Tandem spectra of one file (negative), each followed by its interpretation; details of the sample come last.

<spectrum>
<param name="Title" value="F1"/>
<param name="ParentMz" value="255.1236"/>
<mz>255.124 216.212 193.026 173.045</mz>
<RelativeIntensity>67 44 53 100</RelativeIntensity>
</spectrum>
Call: Tentative composition C13H19O5-. This scan alone may not settle the call. The spectrum may be mixed. Eluted at 19.2 min. CE 30.

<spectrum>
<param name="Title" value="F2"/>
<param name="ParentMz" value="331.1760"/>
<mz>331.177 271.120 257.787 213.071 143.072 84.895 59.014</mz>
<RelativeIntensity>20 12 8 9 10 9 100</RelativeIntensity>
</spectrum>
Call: Ion formula C16H27O7-; adduct and structure open. This scan alone may not settle the call. The spectrum may be mixed. Eluted at 19.2 min. CE 30.

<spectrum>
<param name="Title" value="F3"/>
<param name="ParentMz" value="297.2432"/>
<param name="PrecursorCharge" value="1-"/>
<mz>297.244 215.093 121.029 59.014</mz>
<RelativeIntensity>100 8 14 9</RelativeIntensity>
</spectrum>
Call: Ion formula C18H33O3-; adduct and structure open. The spectrum may be mixed. Eluted at 19.2 min. CE 30.

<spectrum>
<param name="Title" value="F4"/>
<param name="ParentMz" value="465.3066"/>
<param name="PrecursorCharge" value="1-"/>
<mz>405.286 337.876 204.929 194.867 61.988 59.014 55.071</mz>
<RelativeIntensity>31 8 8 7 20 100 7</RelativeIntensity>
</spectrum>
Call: Mass differences fit C2H4O2 to 405.286. Candidate ion formulas, none certain: C24H41N4O5-, score 0.09. Eluted at 19.2 min. CE 30.

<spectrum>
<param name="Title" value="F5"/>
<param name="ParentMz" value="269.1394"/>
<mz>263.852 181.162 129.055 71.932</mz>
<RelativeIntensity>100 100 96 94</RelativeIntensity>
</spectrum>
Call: Tentative composition C14H21O5-. This scan alone may not settle the call. The spectrum may be mixed. Eluted at 19.2 min. CE 30.

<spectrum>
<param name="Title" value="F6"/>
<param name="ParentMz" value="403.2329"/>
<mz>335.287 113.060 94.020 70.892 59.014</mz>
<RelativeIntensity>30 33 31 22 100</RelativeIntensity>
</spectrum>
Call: Main product ions: 113.060 C6H9O2-, 59.014 C2H3O2-. Tentative composition C20H35O8-. The spectrum may be mixed. Eluted at 19.2 min. CE 30.

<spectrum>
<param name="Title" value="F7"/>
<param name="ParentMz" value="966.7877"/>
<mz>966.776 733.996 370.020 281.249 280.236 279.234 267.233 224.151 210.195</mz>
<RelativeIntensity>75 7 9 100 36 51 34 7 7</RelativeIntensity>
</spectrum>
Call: Peaks explained: 281.249 C18H33O2-, 279.234 C18H31O2-. Ion C57H109NO8P-, likely [M-H]- of C57H110NO8P; structure open. Class: Glycerophospholipids. Eluted at 19.2 min. CE 30.
Candidates for C57H110NO8P [M-H]-, with the chance of each: CCCCCCCCC=CCCCCCCCC(=O)OC(COC=CCCCCCCCCCCCCCCCC)COP(=O)(O)OCCNC(=O)CCCCCCCCCCCCCCC, p=0.06; CCCCCCC=CCCCCCCCCCC(=O)OC(COC=CCCCCCCCCCCCCCC)COP(=O)(O)OCCNC(=O)CCCCCCCCCCCCCCCCC, p=0.04; not listed, p=0.90

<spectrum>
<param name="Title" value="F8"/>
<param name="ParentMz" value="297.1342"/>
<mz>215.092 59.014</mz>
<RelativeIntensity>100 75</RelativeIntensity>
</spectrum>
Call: Main product ions: 215.092 C10H15O5-, 59.014 C2H3O2-. Tentative composition C15H21O6-. The spectrum may be mixed. Eluted at 19.2 min. CE 30.

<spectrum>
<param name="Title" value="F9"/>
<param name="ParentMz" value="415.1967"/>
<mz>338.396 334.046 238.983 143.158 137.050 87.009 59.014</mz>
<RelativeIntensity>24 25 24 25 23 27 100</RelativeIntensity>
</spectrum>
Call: Ion formula C20H31O9-; adduct and structure open. This scan alone may not settle the call. The spectrum may be mixed. Eluted at 19.2 min. CE 30.

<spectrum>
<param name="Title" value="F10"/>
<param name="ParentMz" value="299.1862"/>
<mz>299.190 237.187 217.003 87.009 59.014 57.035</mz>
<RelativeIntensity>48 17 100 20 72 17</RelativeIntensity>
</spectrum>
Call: Tentative composition C16H27O5-. This scan alone may not settle the call. The spectrum may be mixed. Eluted at 19.2 min. CE 30.

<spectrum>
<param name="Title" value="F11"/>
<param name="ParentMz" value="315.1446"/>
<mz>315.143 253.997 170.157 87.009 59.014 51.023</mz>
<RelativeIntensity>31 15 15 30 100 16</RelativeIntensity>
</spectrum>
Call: Tentative composition C15H23O7-. Eluted at 19.2 min. CE 30.

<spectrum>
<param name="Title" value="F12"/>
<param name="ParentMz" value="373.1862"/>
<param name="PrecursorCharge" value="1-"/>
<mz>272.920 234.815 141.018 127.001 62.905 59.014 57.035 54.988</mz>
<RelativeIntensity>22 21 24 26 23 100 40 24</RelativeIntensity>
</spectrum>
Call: Tentative composition C18H29O8-. Some main peaks are unassigned, so the spectrum may be mixed. Eluted at 19.2 min. CE 30.

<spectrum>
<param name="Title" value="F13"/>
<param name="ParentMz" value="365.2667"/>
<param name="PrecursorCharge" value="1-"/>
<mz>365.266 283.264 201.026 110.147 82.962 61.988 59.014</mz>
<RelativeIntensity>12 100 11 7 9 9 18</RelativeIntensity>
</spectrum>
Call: Tentative composition C20H38NaO4-. Another ion of the same compound would help confirm this. Eluted at 19.2 min. CE 30.

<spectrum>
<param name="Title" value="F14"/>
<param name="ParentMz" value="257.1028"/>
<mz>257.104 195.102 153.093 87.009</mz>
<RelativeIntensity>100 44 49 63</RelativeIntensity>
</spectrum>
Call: Fragment formulas: 195.102 C11H15O3-, 153.093 C9H13O2-, 87.009 C3H3O3-. Ion C12H17O6-, likely [M-H]- of C12H18O6; structure open. The spectrum may be mixed. Eluted at 19.2 min. CE 30.

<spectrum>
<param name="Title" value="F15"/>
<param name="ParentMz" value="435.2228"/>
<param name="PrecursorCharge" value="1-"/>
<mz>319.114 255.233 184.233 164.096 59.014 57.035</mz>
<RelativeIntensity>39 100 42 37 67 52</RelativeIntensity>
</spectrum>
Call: Tentative composition C20H35O10-. This scan alone may not settle the call. Eluted at 19.2 min. CE 30.

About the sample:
Species: Caenorhabditis elegans
MS platform: Thermo Orbitrap ID-X Tribrid
Study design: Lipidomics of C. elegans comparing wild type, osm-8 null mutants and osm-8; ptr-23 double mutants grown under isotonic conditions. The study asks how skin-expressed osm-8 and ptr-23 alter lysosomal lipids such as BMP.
Time: day 1 adult
Method: negative mode lipidomics, C18
Material: whole worms (day 1 adults)
Genotype: osm-8(dr170) mutant
Medium: NGM plates with OP50, 51 mM NaCl
Project: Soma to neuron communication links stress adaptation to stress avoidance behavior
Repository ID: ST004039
